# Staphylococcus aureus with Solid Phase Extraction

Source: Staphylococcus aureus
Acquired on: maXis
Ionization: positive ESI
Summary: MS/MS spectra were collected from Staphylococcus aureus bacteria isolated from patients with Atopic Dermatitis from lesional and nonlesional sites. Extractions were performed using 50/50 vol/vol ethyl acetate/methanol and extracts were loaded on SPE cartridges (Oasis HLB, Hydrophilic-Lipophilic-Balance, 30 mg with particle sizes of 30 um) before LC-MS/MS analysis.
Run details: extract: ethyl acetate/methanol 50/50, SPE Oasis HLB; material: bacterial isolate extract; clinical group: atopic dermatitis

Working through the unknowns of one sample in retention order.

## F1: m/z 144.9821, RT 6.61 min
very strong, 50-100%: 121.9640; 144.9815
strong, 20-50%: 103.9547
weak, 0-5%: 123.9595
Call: Reads as inorganic or metal-containing ion.

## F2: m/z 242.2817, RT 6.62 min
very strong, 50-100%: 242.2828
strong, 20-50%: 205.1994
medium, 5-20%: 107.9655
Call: Tentative composition C16H36N+. This scan alone may not settle the call.

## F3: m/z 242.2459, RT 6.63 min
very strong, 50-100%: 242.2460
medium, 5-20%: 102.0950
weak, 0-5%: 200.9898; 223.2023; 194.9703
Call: Tentative composition C15H32NO+. This scan alone may not settle the call.

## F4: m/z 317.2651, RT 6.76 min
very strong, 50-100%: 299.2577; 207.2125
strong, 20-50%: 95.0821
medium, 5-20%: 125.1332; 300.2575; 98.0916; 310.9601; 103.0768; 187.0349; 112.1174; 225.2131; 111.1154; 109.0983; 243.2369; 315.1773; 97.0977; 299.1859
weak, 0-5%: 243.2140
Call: The ion is C18H37O4+. This scan alone may not settle the call.

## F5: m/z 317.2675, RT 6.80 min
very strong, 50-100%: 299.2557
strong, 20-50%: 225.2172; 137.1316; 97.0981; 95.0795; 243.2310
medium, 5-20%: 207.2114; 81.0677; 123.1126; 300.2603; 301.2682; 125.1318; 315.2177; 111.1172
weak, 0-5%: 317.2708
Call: Likely the lipid MG 15:0 (C18H36O4, [M+H]+).
Assigned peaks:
m/z 81.0677 C6H9+
m/z 111.1172 C8H15+
m/z 125.1318 C9H17+
m/z 137.1316 C10H17+
m/z 207.2114 C15H27+
m/z 243.2310 C15H31O2+ (loss of C3H6O2)
m/z 299.2557 C18H35O3+ (loss of H2O)
m/z 317.2708 C18H37O4+ (precursor)

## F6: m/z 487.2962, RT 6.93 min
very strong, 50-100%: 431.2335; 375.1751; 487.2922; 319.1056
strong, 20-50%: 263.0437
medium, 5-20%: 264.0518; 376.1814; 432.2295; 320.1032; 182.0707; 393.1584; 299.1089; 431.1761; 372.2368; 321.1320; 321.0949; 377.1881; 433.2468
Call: [M+H]+ of C29H43O4P; best candidate, uncertain: CC(C)(C)c1cc2c(c(C(C)(C)C)c1)OP(=O)(O)Oc1c(cc(C(C)(C)C)cc1C(C)(C)C)C2.
Assigned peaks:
m/z 263.0437 C13H12O4P+
m/z 319.1056 C17H20O4P+
m/z 377.1881 C21H30O4P+
m/z 431.2335 C25H36O4P+ (loss of C4H8)
m/z 433.2468 C25H38O4P+ (loss of C4H6)
m/z 487.2922 C29H44O4P+ (precursor)
Ranked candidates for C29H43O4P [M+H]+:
CC(C)(C)c1cc2c(c(C(C)(C)C)c1)OP(=O)(O)Oc1c(cc(C(C)(C)C)cc1C(C)(C)C)C2: 0.50
CC(C)(C)c1ccc2c(C(C)(C)C)c1Cc1c(C(C)(C)C)ccc(c1C(C)(C)C)OP(=O)(O)O2: 0.04
COP1(=O)Oc2c(cc(C(C)(C)C)cc2C(C)(C)C)-c2cc(C(C)(C)C)cc(C(C)(C)C)c2O1: 0.04
CC(C)(C)c1cc2c(c(C(C)(C)C)c1)Cc1c(cc(C(C)(C)C)cc1C(C)(C)C)OP(=O)(O)O2: 0.04
other: 0.38

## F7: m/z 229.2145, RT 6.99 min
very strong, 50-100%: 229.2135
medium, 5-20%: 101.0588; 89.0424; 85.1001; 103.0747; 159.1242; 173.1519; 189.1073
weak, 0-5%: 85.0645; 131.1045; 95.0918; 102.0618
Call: Likely formula C14H28O2 ([M+H]+, ion C14H29O2+).
Assigned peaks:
m/z 85.0645 C5H9O+
m/z 85.1001 C6H13+
m/z 101.0588 C5H9O2+
m/z 103.0747 C5H11O2+
m/z 131.1045 C7H15O2+ (loss of C7H14)
m/z 173.1519 C10H21O2+ (loss of C4H8)
m/z 229.2135 C14H29O2+ (precursor)
Ranked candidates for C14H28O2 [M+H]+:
Ethyl dodecanoate, CCCCCCCCCCCC(=O)OCC: 0.44
Dodecyl acetate, CCCCCCCCCCCCOC(C)=O: 0.12
Methyl tridecanoate, CCCCCCCCCCCCC(=O)OC: 0.03
other: 0.41

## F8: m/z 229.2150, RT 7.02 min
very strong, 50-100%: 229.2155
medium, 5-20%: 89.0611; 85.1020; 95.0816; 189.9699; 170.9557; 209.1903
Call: Likely formula C14H28O2 ([M+H]+, ion C14H29O2+).

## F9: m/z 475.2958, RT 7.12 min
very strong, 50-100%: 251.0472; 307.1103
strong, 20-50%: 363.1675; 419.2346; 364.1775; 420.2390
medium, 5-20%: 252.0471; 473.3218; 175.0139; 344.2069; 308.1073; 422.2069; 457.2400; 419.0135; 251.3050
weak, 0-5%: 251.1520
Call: Likely formula C28H43O4P ([M+H]+, ion C28H44O4P+).
Assigned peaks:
m/z 175.0139 C6H8O4P+
m/z 307.1103 C16H20O4P+
m/z 363.1675 C20H28O4P+
m/z 419.2346 C24H36O4P+ (loss of C4H8)
Ranked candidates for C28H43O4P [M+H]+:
bis(2,4-ditert-butylphenyl) hydrogen phosphate, CC(C)(C)c1ccc(OP(=O)(O)Oc2ccc(C(C)(C)C)cc2C(C)(C)C)c(C(C)(C)C)c1: 0.30
bis(2,6-ditert-butylphenyl) hydrogen phosphate, CC(C)(C)c1cccc(C(C)(C)C)c1OP(=O)(O)Oc1c(C(C)(C)C)cccc1C(C)(C)C: 0.07
CC(C)(C)CC(C)(C)c1ccc(OP(=O)(O)Oc2ccc(C(C)(C)CC(C)(C)C)cc2)cc1: 0.04
bis(3,5-ditert-butylphenyl) hydrogen phosphate, CC(C)(C)c1cc(OP(=O)(O)Oc2cc(C(C)(C)C)cc(C(C)(C)C)c2)cc(C(C)(C)C)c1: 0.03
other: 0.56

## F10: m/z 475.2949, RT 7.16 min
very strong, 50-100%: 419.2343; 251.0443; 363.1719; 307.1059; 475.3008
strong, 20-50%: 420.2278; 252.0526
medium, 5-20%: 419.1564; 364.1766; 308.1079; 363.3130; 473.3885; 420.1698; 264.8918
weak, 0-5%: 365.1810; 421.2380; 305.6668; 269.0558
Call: [M+H]+ of C28H43O4P; best candidate, uncertain: bis(2,4-ditert-butylphenyl) hydrogen phosphate, CC(C)(C)c1ccc(OP(=O)(O)Oc2ccc(C(C)(C)C)cc2C(C)(C)C)c(C(C)(C)C)c1.
Assigned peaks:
m/z 251.0443 C12H12O4P+
m/z 307.1059 C16H20O4P+
m/z 363.1719 C20H28O4P+
m/z 419.2343 C24H36O4P+ (loss of C4H8)
m/z 475.3008 C28H44O4P+ (precursor)
Ranked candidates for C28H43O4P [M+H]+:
bis(2,4-ditert-butylphenyl) hydrogen phosphate, CC(C)(C)c1ccc(OP(=O)(O)Oc2ccc(C(C)(C)C)cc2C(C)(C)C)c(C(C)(C)C)c1: 0.56
other: 0.44

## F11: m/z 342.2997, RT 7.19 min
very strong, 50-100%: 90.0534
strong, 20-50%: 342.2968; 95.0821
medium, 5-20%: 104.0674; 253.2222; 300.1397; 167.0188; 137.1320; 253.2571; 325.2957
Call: Likely formula C20H39NO3 ([M+H]+, ion C20H40NO3+). This scan alone may not settle the call.
Assigned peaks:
m/z 90.0534 C3H8NO2+
m/z 137.1320 C10H17+
m/z 342.2968 C20H40NO3+ (precursor)
Ranked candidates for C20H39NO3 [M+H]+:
Ala-C17:0, CCCCCCCCCCCCCCCCC(=O)NC(C)C(=O)O (in silico): 0.12
other: 0.88

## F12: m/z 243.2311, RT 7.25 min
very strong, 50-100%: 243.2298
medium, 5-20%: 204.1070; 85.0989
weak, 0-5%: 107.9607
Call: Tentative composition C15H31O2+. This scan alone may not settle the call.

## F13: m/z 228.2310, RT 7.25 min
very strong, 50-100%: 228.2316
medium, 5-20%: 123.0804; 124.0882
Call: The ion is C14H30NO+. This scan alone may not settle the call.

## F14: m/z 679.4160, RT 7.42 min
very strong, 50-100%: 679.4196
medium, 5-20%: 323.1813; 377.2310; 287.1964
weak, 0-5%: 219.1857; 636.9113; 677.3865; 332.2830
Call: [M+Na]+ of C39H60O8; best candidate, uncertain: CC(C)(C)c1cc(CCC(=O)OCC(CO)(CO)COC(=O)CCc2cc(C(C)(C)C)c(O)c(C(C)(C)C)c2)cc(C(C)(C)C)c1O. Another ion of the same compound would help confirm this.

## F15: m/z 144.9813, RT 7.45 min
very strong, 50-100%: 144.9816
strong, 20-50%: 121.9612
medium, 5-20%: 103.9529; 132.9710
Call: Tentative composition C2H7ClO3P+. This scan alone may not settle the call.

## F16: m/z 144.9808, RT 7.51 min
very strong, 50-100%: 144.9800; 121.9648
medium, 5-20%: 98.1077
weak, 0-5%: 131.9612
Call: Tentative composition C2H7ClO3P+.

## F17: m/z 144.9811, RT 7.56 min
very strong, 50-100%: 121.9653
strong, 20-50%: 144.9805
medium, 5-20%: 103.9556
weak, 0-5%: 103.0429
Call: The ion is C5H2N2NaS+. This scan alone may not settle the call. Some main peaks are unassigned, so the spectrum may be mixed.

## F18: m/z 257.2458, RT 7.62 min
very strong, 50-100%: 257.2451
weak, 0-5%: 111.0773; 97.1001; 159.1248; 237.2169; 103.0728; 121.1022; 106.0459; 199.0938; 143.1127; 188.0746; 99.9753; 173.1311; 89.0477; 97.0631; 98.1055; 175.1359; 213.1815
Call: The ion is C16H33O2+. This scan alone may not settle the call.

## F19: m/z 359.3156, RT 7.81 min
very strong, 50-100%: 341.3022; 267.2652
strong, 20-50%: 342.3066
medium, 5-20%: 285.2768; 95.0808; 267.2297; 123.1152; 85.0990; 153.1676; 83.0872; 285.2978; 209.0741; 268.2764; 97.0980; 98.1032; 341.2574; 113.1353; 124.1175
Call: Tentatively the lipid MG 18:0 (C21H42O4, [M+H]+). This scan alone may not settle the call.
Assigned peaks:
m/z 85.0990 C6H13+
m/z 123.1152 C9H15+
m/z 267.2652 C18H35O+ (loss of C3H8O3)
m/z 285.2768 C18H37O2+ (loss of C3H6O2)
m/z 341.3022 C21H41O3+ (loss of H2O)

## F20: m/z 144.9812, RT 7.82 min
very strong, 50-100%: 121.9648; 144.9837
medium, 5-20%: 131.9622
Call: Tentative composition C5H2N2NaS+. This scan alone may not settle the call. Some main peaks are unassigned, so the spectrum may be mixed.

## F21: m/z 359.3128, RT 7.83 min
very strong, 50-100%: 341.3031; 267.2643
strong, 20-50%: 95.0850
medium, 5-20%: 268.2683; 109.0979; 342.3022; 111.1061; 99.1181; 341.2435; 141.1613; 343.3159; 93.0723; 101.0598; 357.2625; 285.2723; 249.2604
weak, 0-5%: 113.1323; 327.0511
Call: Tentatively the lipid MG 18:0 (C21H42O4, [M+H]+). This scan alone may not settle the call.
Assigned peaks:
m/z 95.0850 C7H11+
m/z 99.1181 C7H15+
m/z 101.0598 C5H9O2+
m/z 113.1323 C8H17+
m/z 267.2643 C18H35O+ (loss of C3H8O3)
m/z 341.3031 C21H41O3+ (loss of H2O)

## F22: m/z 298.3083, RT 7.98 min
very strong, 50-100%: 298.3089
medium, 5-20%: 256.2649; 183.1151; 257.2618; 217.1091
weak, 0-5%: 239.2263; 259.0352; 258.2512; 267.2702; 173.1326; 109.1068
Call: Tentative composition C19H40NO+.

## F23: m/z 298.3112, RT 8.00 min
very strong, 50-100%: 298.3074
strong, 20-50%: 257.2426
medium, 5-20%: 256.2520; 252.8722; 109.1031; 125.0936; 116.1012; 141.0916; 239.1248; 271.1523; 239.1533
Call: Tentative composition C19H40NO+. This scan alone may not settle the call. Some main peaks are unassigned, so the spectrum may be mixed.

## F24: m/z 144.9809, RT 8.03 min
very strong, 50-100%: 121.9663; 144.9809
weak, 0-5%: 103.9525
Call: Tentative composition C5H2N2NaS+. This scan alone may not settle the call. Some main peaks are unassigned, so the spectrum may be mixed.

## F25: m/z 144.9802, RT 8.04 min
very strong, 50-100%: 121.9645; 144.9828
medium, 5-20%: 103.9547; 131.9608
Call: Tentative composition C2H7ClO3P+. This scan alone may not settle the call. Some main peaks are unassigned, so the spectrum may be mixed.
